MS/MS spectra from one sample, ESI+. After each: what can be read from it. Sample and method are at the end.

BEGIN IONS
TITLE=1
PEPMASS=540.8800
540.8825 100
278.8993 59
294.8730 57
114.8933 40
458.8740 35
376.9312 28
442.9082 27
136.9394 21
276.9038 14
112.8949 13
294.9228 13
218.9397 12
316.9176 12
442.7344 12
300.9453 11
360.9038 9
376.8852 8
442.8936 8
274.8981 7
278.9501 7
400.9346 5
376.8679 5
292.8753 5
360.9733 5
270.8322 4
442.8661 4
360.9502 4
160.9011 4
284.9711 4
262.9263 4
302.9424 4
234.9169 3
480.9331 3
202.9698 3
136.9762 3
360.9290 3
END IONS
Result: Likely inorganic or metal-containing ion. tR 0.4 min.

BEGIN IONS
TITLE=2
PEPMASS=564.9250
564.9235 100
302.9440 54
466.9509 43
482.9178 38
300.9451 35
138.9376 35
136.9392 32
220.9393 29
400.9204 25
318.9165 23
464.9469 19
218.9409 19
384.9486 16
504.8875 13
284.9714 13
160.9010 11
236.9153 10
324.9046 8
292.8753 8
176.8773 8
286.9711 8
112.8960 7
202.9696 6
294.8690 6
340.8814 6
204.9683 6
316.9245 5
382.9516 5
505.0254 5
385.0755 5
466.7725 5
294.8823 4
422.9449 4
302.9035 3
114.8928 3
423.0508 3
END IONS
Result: Likely inorganic or metal-containing ion. tR 0.4 min.

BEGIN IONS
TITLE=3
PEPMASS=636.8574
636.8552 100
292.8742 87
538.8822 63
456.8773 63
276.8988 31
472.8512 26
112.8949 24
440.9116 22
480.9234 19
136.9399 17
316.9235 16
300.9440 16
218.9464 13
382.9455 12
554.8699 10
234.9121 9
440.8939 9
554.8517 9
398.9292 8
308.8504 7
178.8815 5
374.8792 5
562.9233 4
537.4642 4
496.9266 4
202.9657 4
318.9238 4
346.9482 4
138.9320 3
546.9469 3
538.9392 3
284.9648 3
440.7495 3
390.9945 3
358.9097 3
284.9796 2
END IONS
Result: Likely inorganic or metal-containing ion. tR 0.4 min.

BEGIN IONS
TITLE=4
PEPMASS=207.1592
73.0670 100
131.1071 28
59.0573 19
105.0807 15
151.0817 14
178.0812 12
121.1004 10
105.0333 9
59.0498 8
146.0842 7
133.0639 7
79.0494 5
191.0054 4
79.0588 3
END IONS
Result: C10H23O4+; most likely C10H22O4 as [M+H]+. No structure assigned. tR 0.5 min.

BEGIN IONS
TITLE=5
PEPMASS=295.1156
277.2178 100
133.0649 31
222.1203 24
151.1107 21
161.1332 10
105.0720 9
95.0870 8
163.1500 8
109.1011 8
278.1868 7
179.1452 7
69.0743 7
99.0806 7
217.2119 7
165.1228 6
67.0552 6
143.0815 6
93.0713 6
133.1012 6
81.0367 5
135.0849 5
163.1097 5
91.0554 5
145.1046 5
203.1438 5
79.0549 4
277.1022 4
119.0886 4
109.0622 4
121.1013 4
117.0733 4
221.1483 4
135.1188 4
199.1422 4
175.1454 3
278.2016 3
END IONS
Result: Losses from the precursor: C6H10O5 to 133.0649. Small ions: 165.1228 C6H17N2O3+, 133.1012 C10H13+, 109.1011 C8H13+, 93.0713 C7H9+, 67.0552 C5H7+. No formula scored well. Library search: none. tR 0.8 min.

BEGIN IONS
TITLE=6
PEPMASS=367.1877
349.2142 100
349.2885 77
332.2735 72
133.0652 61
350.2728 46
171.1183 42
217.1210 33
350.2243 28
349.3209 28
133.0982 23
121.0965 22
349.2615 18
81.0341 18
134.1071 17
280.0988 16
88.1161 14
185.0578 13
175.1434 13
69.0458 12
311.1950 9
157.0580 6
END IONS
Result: Small ions: 121.0965 C4H13N2O2+, 69.0458 C3H5N2+. No formula scored well. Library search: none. tR 0.9 min.

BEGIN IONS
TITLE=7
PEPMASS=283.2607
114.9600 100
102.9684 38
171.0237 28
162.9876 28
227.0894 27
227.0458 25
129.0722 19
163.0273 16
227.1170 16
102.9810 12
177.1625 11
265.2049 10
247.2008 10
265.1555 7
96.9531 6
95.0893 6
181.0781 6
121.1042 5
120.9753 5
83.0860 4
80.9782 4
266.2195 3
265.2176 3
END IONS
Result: Tentative composition C18H35O2+. Much of the strong signal is not assigned to this ion. tR 1.1 min.

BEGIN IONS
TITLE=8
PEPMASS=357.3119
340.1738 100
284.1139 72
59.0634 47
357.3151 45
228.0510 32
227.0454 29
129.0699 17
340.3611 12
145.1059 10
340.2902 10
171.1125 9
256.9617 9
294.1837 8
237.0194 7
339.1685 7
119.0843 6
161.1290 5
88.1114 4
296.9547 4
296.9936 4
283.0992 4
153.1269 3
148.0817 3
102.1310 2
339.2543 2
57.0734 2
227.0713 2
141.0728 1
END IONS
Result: Tentative composition C20H41N2O3+. Another ion of the same compound would help confirm this. Much of the strong signal is not assigned to this ion. tR 1.1 min.

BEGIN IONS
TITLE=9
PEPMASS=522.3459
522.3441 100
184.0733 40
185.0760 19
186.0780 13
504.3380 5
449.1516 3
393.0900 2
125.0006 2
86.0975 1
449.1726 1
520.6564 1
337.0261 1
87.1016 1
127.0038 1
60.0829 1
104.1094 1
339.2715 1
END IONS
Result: Tentatively the lipid LPC 18:2 (C26H50NO7P, [M+H]+). The selected precursor is its M+2 isotope peak. tR 1.2 min.

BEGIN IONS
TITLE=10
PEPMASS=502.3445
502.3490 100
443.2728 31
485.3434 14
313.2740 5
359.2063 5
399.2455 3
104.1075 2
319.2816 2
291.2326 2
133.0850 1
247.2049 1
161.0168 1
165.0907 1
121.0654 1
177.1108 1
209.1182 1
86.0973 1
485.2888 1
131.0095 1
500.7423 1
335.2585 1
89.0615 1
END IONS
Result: Losses from the precursor: C3H9N to 443.2728. Small ions: 104.1075 C5H14NO+. No formula scored well. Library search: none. tR 1.5 min.

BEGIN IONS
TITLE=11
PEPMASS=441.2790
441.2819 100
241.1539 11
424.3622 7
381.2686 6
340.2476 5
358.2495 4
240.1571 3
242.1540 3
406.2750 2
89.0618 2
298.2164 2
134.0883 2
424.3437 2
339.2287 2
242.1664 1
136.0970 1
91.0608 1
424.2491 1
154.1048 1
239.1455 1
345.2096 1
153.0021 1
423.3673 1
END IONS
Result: Ion formula C22H42NaO7+; adduct and structure open. Another ion of the same compound would help confirm this. tR 2.2 min.

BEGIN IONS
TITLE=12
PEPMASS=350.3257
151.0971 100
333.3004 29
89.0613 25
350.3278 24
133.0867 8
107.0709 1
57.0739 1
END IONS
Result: Tentatively 2-[2-(2-tridecoxyethoxy)ethoxy]ethanol, CCCCCCCCCCCCCOCCOCCOCCO or a related isomer (C19H40O4, [M+NH4]+). Class: Organooxygen compounds. tR 2.2 min.
Assigned peaks: 151.0971 = C6H15O4+ (loss of C13H29N); 333.3004 = C19H41O4+ (loss of NH3); 350.3278 = precursor
Chance of each structure for C19H40O4 [M+NH4]+: 2-[2-(2-tridecoxyethoxy)ethoxy]ethanol, CCCCCCCCCCCCCOCCOCCOCCO 51%; other 49%

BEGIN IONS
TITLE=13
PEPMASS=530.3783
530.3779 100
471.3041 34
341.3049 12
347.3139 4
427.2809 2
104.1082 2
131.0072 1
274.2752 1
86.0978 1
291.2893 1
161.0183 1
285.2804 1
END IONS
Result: Small ions: 104.1082 C5H14NO+. Ranked ion formulas (unconfirmed): C27H52N3O7+ (score 0.26, explains 90%). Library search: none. tR 2.3 min.

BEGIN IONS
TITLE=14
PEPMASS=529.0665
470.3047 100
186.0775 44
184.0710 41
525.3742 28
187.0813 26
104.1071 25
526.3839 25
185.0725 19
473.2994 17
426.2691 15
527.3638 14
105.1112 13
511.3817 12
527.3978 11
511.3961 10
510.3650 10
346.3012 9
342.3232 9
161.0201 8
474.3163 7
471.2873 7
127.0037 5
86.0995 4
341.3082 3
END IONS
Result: Small ions: 127.0037 C5H3O4+, 104.1071 C5H14NO+. Possible markers: 104.1071 (choline). No formula scored well. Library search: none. tR 2.4 min.

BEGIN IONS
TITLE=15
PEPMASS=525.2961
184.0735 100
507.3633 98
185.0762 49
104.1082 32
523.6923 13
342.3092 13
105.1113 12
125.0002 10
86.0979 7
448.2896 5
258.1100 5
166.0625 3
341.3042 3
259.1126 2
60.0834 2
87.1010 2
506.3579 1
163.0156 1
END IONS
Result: Small ions: 104.1082 C5H14NO+, 86.0979 C5H12N+. Possible markers: 104.1082 (choline). No formula scored well. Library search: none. tR 2.5 min.

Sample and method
Source: Rattus norvegicus
Study design: Plasma metabolomics of high and low capacity running rats fed ad libitum or calorie restricted (40%) for one year. Animals were sampled fed or fasted. The aim is to link caloric restriction effects to intrinsic oxidative capacity.
Feeding state: Fed
Method: reversed phase LC-QTOF
Time: 52 weeks of diet
Genotype: high capacity runner
Material: plasma
Treatment: caloric restriction 40%
Project: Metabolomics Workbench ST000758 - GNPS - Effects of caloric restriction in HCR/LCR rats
